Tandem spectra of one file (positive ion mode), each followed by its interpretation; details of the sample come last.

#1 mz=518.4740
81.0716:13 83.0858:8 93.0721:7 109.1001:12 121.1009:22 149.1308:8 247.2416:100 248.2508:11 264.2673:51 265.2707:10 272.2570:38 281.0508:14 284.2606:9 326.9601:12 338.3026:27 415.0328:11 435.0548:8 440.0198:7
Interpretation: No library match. Formula: undetermined. RT = 362 s

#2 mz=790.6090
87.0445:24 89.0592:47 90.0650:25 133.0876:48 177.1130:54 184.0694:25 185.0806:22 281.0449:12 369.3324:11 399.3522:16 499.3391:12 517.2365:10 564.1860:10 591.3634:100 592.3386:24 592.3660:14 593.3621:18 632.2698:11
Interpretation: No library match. Formula: undetermined. RT = 353 s

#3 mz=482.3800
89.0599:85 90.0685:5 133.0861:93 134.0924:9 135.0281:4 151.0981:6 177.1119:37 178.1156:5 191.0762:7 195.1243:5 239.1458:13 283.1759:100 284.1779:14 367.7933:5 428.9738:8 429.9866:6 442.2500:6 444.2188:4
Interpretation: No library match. Formula: undetermined. RT = 360 s

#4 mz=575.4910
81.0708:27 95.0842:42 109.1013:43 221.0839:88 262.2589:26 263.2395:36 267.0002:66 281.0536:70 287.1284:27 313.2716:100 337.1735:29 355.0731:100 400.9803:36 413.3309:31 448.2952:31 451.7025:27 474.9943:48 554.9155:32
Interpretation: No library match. Formula: undetermined. RT = 348 s

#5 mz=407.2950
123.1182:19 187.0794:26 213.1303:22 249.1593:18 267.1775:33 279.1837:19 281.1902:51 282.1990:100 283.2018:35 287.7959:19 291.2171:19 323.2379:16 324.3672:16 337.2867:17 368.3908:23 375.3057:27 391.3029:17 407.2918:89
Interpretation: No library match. Formula: undetermined. RT = 351 s

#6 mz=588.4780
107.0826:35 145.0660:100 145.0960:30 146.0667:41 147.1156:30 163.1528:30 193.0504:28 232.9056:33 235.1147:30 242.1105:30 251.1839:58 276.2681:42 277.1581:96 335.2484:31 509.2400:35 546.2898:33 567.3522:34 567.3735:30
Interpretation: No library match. Formula: undetermined. RT = 356 s

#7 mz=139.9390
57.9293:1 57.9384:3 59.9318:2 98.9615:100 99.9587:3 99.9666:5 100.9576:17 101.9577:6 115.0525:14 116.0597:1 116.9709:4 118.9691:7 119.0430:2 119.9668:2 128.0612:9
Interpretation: Reads as inorganic or metal-containing ion. RT = 365 s

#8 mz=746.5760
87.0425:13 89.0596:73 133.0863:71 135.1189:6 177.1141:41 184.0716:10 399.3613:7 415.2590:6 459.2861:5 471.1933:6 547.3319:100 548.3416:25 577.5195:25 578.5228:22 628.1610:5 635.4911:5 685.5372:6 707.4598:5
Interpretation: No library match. Formula: undetermined. RT = 355 s

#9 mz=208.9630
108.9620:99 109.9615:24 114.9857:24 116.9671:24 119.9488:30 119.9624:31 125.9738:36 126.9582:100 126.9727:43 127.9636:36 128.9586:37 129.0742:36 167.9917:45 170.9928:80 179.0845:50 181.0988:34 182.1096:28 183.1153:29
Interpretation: Reads as inorganic or metal-containing ion. RT = 350 s

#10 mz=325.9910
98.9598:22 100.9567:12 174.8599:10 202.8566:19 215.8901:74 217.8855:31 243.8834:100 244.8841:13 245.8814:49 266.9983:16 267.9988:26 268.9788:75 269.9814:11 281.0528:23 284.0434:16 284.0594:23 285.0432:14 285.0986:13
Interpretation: Reads as inorganic or metal-containing ion. RT = 367 s

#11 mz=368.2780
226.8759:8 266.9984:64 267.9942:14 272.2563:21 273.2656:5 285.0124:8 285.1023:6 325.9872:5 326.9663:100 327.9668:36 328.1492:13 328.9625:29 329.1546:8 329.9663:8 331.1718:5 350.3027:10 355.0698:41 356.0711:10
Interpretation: Reads as siloxane background ion. RT = 363 s

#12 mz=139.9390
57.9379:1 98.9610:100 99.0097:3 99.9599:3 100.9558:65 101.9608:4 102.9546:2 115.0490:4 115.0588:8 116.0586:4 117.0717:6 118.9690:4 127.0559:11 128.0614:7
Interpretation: Reads as inorganic or metal-containing ion. RT = 366 s

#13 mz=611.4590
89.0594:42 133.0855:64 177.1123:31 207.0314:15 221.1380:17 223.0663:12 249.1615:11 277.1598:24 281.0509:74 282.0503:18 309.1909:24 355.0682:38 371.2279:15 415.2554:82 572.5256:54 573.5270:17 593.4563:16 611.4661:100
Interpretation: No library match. Formula: undetermined. RT = 358 s

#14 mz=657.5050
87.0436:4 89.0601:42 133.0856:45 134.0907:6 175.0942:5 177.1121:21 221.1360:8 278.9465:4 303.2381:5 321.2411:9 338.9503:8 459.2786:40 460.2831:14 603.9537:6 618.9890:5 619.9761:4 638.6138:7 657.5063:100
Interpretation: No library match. Formula: undetermined. RT = 355 s

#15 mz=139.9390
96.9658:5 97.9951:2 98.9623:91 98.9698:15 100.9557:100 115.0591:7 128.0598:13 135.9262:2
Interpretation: Reads as inorganic or metal-containing ion. RT = 366 s

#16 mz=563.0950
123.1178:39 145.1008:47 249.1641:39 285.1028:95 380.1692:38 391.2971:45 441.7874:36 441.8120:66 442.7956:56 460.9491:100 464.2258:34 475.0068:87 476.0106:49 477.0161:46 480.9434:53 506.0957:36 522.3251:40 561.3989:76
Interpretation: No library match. Formula: undetermined. RT = 348 s

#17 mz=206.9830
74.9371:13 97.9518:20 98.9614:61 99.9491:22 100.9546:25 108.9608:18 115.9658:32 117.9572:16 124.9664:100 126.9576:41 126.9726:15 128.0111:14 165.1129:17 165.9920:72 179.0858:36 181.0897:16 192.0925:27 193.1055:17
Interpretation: Reads as inorganic or metal-containing ion. RT = 350 s

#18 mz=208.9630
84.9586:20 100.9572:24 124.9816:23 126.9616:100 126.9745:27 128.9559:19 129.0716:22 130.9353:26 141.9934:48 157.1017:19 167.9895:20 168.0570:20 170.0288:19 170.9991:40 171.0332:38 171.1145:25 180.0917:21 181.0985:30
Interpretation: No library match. Formula: undetermined. RT = 348 s

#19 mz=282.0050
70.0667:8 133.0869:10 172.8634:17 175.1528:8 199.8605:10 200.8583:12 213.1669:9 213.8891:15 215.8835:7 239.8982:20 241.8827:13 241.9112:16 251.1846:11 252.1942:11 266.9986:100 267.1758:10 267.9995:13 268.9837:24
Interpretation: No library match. Formula: undetermined. RT = 360 s

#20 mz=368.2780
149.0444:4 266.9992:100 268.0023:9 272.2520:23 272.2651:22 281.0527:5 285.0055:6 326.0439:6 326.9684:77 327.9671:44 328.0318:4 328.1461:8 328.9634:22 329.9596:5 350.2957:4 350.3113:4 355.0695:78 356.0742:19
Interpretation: Reads as siloxane background ion. RT = 364 s

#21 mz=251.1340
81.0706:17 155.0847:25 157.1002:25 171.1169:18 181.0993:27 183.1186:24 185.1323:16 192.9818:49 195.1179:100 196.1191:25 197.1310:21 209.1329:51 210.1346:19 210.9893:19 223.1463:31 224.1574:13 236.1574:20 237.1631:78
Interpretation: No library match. Formula: undetermined. RT = 368 s

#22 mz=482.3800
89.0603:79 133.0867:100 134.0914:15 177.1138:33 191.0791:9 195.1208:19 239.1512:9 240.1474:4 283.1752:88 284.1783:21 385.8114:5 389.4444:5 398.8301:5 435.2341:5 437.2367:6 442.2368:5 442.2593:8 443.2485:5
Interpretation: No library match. Formula: undetermined. RT = 360 s

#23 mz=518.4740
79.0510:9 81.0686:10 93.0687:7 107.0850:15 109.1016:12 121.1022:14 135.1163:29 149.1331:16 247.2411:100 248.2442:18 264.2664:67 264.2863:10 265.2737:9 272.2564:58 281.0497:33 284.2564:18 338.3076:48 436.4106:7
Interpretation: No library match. Formula: undetermined. RT = 363 s

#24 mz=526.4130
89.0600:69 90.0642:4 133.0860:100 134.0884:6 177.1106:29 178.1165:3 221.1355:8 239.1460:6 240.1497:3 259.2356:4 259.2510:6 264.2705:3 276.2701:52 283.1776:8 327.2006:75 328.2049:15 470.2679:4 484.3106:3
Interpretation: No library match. Formula: undetermined. RT = 360 s

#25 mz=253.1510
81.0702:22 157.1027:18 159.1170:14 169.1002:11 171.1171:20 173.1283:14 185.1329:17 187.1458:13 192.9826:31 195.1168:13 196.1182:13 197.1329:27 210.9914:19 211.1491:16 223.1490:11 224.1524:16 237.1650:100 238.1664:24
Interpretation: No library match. Formula: undetermined. RT = 367 s

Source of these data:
Acquired on: Xevo TQ MS
Run type: blank
Project: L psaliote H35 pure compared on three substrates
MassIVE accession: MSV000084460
